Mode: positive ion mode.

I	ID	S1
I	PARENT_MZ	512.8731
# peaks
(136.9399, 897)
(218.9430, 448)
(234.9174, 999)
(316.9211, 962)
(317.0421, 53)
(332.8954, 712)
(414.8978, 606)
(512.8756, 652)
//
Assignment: Likely inorganic or metal-containing ion. RT = 0.4 min

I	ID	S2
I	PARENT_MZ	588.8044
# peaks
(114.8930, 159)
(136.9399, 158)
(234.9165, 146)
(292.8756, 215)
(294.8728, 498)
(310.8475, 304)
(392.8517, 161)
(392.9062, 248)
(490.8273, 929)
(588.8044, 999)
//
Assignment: Likely inorganic or metal-containing ion. RT = 0.4 min

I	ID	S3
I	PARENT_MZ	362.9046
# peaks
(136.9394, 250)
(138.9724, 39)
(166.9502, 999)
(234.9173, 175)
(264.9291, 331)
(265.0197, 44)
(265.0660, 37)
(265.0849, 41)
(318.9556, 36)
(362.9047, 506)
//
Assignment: Likely inorganic or metal-containing ion. RT = 0.5 min

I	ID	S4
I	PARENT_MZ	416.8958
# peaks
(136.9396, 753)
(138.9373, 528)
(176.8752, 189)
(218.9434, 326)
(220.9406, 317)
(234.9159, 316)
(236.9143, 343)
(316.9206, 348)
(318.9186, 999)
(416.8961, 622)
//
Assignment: Likely inorganic or metal-containing ion. RT = 0.5 min

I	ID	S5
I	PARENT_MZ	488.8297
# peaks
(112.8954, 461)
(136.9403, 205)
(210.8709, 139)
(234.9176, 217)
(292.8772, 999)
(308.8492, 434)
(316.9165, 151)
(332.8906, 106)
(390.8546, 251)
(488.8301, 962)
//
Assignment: Likely inorganic or metal-containing ion. RT = 0.5 min

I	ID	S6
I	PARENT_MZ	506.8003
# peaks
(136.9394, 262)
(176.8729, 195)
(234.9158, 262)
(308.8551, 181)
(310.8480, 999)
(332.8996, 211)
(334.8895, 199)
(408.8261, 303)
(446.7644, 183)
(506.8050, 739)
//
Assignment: Likely inorganic or metal-containing ion. RT = 0.5 min

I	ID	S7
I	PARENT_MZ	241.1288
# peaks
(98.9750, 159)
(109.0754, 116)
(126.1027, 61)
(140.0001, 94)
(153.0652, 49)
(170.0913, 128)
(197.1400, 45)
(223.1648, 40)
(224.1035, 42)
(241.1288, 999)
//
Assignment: Fragments with one fitting formula: 109.0754 C6H9N2+. No formula scored well. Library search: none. RT = 0.5 min

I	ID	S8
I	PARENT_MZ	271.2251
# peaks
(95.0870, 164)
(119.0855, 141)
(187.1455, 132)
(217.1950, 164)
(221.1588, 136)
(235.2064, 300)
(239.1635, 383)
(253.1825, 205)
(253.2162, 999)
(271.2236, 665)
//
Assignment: No formula scored well. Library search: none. RT = 0.8 min

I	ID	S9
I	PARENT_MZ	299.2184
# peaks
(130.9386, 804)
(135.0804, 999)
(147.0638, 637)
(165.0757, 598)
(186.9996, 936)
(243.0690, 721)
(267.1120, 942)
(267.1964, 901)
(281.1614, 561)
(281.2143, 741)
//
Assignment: No formula scored well. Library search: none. RT = 0.8 min

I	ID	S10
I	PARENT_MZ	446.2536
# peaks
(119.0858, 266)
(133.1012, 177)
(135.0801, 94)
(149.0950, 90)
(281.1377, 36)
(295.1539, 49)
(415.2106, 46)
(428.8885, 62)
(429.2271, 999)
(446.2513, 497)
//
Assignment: Neutral losses: NH3 to 429.2271. Tentative formulas, best first: C25H36NO6+, score 0.66. The first would be C25H32O6 as [M+NH4]+. Assuming C25H36NO6+: fragments: 429.2271 C25H33O6+, 415.2106 C24H31O6+, 295.1539 C16H23O5+, 149.0950 C10H13O+, 135.0801 C9H11O+, 133.1012 C10H13+, 119.0858 C9H11+. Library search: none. RT = 0.8 min

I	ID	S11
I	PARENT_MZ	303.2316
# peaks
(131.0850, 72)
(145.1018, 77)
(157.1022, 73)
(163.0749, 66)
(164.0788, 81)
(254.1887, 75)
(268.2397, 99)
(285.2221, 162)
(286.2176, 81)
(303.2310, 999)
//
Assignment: Composition C20H31O2+; not identified further. RT = 0.8 min

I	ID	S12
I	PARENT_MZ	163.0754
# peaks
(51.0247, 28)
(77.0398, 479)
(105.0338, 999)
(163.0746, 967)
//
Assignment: Tentative composition C10H11O2+. This spectrum alone may not be enough to confirm it. RT = 0.9 min.
Fragment ions: 163.0746 C10H11O2+ precursor; 105.0338 C7H5O+ loss of C3H6O
Structure candidates for C10H10O2 [M+H]+, most likely first: Allyl benzoate, C=CCOC(=O)c1ccccc1, p=0.23; Benzoylacetone, CC(=O)CC(=O)c1ccccc1, p=0.05; cyclopropyl benzoate, O=C(OC1CC1)c1ccccc1, p=0.03; none of these, p=0.69

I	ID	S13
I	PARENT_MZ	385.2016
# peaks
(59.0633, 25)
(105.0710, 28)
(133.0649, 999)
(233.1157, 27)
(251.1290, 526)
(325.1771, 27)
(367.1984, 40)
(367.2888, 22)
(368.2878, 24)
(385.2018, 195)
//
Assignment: C23H29O5+; most likely C23H28O5 as [M+H]+. No structure assigned. RT = 0.9 min.
Fragment ions: 385.2018 C23H29O5+ precursor; 251.1290 C14H19O4+; 133.0649 C9H9O+

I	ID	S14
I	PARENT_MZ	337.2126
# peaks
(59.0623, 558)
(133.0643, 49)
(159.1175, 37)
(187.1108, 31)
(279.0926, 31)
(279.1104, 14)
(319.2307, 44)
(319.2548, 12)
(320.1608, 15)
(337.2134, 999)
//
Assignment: Tentative composition C18H34KO3+. Another ion of the same compound would help confirm this. RT = 1.0 min

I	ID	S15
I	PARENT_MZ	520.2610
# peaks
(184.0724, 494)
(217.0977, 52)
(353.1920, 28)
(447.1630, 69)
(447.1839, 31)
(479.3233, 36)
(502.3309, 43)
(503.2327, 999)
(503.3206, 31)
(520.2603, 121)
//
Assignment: Neutral losses: NH3 to 503.2327. Tentative formulas, best first: C33H34N3O3+, score 0.22; C27H36F2N3O5+, score 0.14. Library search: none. RT = 1.1 min

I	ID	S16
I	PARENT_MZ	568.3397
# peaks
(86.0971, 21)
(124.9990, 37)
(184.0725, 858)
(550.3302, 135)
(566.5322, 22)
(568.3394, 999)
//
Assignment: Tentatively the lipid LPC 22:6 (C30H50NO7P, [M+H]+). RT = 1.1 min.
Fragment ions: 568.3394 C30H51NO7P+ precursor; 550.3302 C30H49NO6P+ loss of H2O; 184.0725 C5H15NO4P+; 124.9990 C2H6O4P+

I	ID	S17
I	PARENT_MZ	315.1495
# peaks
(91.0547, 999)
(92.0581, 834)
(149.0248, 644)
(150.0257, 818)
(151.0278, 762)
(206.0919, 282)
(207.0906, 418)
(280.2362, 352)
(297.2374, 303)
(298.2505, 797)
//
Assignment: Fragments with one fitting formula: 91.0547 C7H7+. Possible markers: 91.0547 (benzyl or tropylium). No formula scored well. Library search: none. RT = 1.1 min

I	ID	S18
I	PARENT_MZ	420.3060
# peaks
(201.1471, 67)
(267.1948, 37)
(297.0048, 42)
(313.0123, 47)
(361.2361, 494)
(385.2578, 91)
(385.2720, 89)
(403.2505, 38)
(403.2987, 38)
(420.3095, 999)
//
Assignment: No formula scored well. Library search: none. RT = 1.1 min

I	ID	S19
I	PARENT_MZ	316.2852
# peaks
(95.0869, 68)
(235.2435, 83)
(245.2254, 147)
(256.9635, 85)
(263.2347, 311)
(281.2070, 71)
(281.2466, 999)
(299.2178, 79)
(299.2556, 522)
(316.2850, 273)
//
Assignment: Neutral losses: H2O + NH3 to 281.2466. No formula scored well. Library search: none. RT = 1.2 min

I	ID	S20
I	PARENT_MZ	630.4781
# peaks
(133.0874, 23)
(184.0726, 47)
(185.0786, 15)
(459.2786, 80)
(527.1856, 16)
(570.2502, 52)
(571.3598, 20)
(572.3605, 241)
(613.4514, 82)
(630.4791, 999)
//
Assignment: Tentative composition C31H68NO11+. This spectrum alone may not be enough to confirm it. RT = 1.3 min

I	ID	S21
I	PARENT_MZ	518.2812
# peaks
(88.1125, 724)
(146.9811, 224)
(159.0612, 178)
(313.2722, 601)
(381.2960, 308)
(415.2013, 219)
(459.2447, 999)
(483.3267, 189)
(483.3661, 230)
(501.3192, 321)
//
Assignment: Fragments with one fitting formula: 88.1125 C5H14N+. No formula scored well. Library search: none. RT = 1.4 min

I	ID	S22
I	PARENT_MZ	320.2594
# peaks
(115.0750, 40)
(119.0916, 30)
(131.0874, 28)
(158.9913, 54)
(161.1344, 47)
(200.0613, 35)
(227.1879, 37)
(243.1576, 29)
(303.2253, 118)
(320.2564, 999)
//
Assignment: Tentative composition C20H34NO2+. RT = 1.4 min

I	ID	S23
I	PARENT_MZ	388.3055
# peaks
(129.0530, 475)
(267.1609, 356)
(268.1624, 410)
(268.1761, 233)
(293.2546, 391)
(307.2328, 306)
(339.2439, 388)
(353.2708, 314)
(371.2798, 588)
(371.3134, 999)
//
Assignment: Neutral losses: NH3 to 371.2798. No formula scored well. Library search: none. RT = 1.5 min

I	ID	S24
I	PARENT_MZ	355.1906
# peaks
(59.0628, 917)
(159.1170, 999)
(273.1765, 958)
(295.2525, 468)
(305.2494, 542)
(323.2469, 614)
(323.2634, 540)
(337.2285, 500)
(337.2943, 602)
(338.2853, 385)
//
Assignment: Tentative composition C22H27O4+. RT = 1.5 min

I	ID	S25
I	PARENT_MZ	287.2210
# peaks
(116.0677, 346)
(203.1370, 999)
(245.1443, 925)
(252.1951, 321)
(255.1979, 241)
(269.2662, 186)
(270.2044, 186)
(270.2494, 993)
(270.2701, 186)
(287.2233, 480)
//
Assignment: No formula scored well. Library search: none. RT = 1.6 min

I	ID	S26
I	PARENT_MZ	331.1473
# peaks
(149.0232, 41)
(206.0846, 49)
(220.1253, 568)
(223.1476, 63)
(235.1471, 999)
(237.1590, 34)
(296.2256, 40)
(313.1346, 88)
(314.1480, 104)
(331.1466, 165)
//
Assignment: Tentative formulas, best first: C19H24O3P+, score 0.08. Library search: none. RT = 1.9 min

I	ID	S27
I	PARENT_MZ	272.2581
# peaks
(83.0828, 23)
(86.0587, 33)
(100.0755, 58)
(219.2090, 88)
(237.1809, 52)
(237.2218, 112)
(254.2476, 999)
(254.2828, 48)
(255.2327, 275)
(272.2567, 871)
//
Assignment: Tentative composition C16H34NO2+. RT = 1.9 min.
Fragment ions: 272.2567 C16H34NO2+ precursor; 255.2327 C16H31O2+ loss of NH3; 254.2476 C16H32NO+ loss of H2O; 237.2218 C16H29O+ loss of H2O + NH3; 100.0755 C5H10NO+

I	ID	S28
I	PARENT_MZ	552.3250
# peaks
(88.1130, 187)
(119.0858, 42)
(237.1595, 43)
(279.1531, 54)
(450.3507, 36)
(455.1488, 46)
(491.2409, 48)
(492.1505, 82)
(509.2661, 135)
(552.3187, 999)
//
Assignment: Fragments with one fitting formula: 119.0858 C9H11+, 88.1130 C5H14N+. No formula scored well. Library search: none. RT = 1.9 min

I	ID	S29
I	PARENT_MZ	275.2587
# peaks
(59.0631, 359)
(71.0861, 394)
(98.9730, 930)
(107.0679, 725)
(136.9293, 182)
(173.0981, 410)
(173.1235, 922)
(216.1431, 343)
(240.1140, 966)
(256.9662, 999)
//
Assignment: Tentative composition C16H35O3+. This spectrum alone may not be enough to confirm it. RT = 1.9 min

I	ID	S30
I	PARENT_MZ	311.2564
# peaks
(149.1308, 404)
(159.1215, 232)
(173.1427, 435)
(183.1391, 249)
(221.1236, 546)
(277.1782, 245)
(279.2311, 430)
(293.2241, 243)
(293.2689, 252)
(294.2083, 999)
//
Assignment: Neutral losses: CH4O to 279.2311. No formula scored well. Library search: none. RT = 1.9 min

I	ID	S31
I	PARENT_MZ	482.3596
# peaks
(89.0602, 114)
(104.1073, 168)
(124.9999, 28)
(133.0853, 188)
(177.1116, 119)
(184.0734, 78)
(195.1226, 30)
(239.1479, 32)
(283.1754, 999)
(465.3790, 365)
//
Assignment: Tentative composition C24H53NO6P+. RT = 2.0 min

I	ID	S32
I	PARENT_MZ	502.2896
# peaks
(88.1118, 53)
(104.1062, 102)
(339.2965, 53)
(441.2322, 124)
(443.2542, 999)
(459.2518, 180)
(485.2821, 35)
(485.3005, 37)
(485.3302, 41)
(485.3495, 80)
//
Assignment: C23H46NNaO7P+; most likely C23H46NO7P as [M+Na]+. No structure assigned. Likely class: Glycerophospholipids. Another ion of the same compound would help confirm this. RT = 2.0 min.
Fragment ions: 104.1062 C5H14NO+; 88.1118 C5H14N+

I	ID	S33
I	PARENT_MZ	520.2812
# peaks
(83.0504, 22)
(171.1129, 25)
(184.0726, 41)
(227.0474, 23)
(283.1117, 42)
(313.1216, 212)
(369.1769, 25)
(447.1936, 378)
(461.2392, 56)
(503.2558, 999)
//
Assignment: Neutral losses: NH3 to 503.2558. Tentative formulas, best first: C30H38N3O5+, score 0.76; C27H42N3O5S+, score 0.19. Assuming C30H38N3O5+: assigned ions: 503.2558 C30H35N2O5+, 447.1936 C26H27N2O5+, 313.1216 C22H17O2+, 283.1117 C21H15O+. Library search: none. RT = 2.0 min

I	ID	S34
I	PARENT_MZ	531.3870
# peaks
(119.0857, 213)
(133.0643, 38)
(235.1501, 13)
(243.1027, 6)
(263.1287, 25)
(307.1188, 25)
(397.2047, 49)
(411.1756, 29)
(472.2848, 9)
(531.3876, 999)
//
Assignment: C27H56NaO8+; most likely C27H56O8 as [M+Na]+. No structure assigned. Likely class: Organooxygen compounds. Another ion of the same compound would help confirm this. RT = 2.0 min.
Fragment ions: 531.3876 C27H56NaO8+ precursor; 133.0643 C9H9O+; 119.0857 C9H11+

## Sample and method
Sample origin: Mus musculus
Study design: Tibialis anterior muscle from wild type mice and mdx/mTR mice, a model of muscular dystrophy, was profiled by metabolomics and shotgun lipidomics. The two genotype groups (6 mice each) are compared.
Method: positive mode
Health: muscular dystrophy model
Genotype: mdx/mTR mutant
Material: tibialis anterior skeletal muscle
Data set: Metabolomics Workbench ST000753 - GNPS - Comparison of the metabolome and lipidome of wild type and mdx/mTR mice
Keywords: Metabolomics Workbench, ST000753, MS analysis
